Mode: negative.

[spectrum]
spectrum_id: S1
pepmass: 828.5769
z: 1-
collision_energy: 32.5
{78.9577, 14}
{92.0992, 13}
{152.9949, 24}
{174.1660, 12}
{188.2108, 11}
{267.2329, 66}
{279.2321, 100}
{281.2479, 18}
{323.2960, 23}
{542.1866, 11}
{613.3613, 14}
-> Ion C45H83NO10P-, likely [M+HCOO]- of C44H82NO8P; structure open. Likely class: Glycerophospholipids. Confidence 0.85. It comes off at 189 s.
Peak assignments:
- 152.9949 C3H6O5P-
- 267.2329 C17H31O2-
- 279.2321 C18H31O2-
- 281.2479 C18H33O2-
- 323.2960 C21H39O2-

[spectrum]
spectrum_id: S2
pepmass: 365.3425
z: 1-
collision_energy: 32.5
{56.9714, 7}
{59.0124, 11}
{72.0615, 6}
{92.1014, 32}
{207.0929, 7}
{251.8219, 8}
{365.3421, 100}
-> Ion formula probably C24H45O2-. It comes off at 190 s.

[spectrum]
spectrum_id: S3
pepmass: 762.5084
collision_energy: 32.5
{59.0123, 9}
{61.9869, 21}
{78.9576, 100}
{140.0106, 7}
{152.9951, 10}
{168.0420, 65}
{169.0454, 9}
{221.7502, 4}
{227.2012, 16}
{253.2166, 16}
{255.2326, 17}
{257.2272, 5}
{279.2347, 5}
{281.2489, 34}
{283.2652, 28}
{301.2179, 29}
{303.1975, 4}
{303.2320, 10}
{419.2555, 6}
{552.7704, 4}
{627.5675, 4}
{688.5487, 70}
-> Ion formula probably C43H73NO8P-. The spectrum may be mixed. It comes off at 190 s.

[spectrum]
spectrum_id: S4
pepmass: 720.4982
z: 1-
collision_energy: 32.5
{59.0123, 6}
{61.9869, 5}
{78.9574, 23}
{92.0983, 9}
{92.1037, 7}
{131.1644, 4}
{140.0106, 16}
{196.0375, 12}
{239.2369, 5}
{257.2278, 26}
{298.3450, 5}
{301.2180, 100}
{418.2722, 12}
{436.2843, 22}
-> A weak lead: PE O-36:6, C41H72NO7P, [M-H]-. Confidence 0.51. It comes off at 191 s.
Peak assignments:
- 140.0106 C6H4O4-•
- 196.0375 C5H11NO5P-
- 257.2278 C19H29-
- 301.2180 C20H29O2-
- 418.2722 C21H41NO5P-
- 436.2843 C21H43NO6P-

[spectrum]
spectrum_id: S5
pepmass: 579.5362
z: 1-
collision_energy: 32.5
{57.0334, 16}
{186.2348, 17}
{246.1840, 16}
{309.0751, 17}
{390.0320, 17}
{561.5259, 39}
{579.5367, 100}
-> Ion formula probably C37H71O4-. It comes off at 192 s.

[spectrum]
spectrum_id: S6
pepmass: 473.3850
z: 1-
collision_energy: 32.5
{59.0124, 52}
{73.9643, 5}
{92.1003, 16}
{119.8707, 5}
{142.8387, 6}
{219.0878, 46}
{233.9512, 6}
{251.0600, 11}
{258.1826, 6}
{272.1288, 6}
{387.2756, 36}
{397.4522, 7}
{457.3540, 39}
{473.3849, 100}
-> Ion formula probably C27H53O6-. A better scan would help confirm this. Confidence 0.69. It comes off at 192 s.
Peak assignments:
- 219.0878 C9H15O6-
- 387.2756 C21H39O6- (loss of C6H14)
- 457.3540 C26H49O6- (loss of CH4)
- 473.3849 C27H53O6- precursor

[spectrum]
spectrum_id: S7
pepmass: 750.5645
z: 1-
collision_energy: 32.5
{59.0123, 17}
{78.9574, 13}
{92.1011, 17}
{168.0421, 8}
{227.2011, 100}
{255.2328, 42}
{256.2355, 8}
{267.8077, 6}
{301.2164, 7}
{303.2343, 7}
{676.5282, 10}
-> A weak lead: PC O-31:0, C39H80NO7P, [M+HCOO]-. Confidence 0.53. It comes off at 193 s.
Peak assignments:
- 227.2011 C14H27O2-
- 255.2328 C16H31O2-
- 301.2164 C20H29O2-
- 676.5282 C37H75NO7P- (loss of C3H6O2)

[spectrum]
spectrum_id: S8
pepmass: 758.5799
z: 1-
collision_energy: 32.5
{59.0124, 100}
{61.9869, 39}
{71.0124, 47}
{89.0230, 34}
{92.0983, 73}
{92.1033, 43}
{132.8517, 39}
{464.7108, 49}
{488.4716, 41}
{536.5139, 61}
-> Ion formula probably C42H80NO10-. A better scan would help confirm this. It comes off at 193 s.

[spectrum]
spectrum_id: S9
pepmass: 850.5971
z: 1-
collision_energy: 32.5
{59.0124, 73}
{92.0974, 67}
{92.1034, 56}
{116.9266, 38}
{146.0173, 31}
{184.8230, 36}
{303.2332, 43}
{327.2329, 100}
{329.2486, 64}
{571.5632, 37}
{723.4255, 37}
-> Composition C48H85NO9P-; not identified further. Another ion of the same compound would help confirm this. It comes off at 194 s.

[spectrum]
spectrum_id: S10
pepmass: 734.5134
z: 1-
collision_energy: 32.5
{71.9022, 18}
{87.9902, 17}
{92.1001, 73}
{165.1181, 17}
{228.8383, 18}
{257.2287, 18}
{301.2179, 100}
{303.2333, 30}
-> Ion formula probably C42H73NO7P-. It comes off at 195 s.
Peak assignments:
- 301.2179 C20H29O2-
- 303.2333 C20H31O2-

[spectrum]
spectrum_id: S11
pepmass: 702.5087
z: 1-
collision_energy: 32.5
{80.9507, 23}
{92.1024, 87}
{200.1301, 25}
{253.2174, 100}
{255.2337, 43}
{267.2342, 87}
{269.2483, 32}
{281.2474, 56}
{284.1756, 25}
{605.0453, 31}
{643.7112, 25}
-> Lipid PE 33:1 (C38H74NO8P, [M-H]-); chains and positions are not fixed. It comes off at 196 s.

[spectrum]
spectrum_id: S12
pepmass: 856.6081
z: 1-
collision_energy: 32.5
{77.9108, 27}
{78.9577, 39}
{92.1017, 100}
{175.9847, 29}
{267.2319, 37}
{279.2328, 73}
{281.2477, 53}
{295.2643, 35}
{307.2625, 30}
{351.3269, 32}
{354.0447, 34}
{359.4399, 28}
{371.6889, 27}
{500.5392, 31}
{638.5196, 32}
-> Ion formula probably C47H87NO10P-. It comes off at 196 s.

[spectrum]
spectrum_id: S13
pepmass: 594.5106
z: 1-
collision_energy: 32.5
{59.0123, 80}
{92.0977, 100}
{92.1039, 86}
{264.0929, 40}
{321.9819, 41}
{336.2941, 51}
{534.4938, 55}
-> Ion formula probably C36H68NO5-. Some main peaks are unassigned, so the spectrum may be mixed. It comes off at 196 s.

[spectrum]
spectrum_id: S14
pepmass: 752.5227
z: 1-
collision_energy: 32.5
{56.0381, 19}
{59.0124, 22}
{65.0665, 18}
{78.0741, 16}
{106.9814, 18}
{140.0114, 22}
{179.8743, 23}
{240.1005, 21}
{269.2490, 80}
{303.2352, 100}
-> Ion formula probably C42H75NO8P-. It comes off at 196 s.

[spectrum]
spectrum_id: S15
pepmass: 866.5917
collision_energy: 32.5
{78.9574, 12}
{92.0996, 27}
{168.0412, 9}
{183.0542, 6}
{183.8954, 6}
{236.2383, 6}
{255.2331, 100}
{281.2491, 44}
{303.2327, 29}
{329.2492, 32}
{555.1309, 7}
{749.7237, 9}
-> Ion C48H85NO10P-, likely [M+CH3COO]- of C46H82NO8P; structure open. Likely class: Glycerophospholipids. Confidence 0.79. It comes off at 197 s.
Peak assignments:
- 236.2383 C16H30N-
- 255.2331 C16H31O2-
- 281.2491 C18H33O2-
- 303.2327 C20H31O2-
- 329.2492 C22H33O2-

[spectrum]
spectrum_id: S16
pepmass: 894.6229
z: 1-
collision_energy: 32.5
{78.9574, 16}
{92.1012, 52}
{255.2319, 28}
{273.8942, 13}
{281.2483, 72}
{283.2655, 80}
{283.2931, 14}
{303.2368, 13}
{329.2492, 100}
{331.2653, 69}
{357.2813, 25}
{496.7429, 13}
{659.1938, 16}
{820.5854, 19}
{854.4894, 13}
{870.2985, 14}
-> Likely the lipid PS 42:1 (C48H92NO10P, [M+Na-2H]-). Another ion of the same compound would help confirm this. Confidence 0.84. It comes off at 198 s.
Peak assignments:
- 255.2319 C16H31O2-
- 281.2483 C18H33O2-
- 329.2492 C22H33O2-
- 331.2653 C22H35O2-

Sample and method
Organism or sample type: Homo sapiens
Mass spectrometer: Thermo Q Exactive Orbitrap
This injection: material: melanoma cells; extract: methanol; method: negative ion mode, C18 reversed phase; strain: A375; chromatography: Reversed phase; Phenomenex Kinetex C18 (30 x 2.1mm,1.7 um)
Study: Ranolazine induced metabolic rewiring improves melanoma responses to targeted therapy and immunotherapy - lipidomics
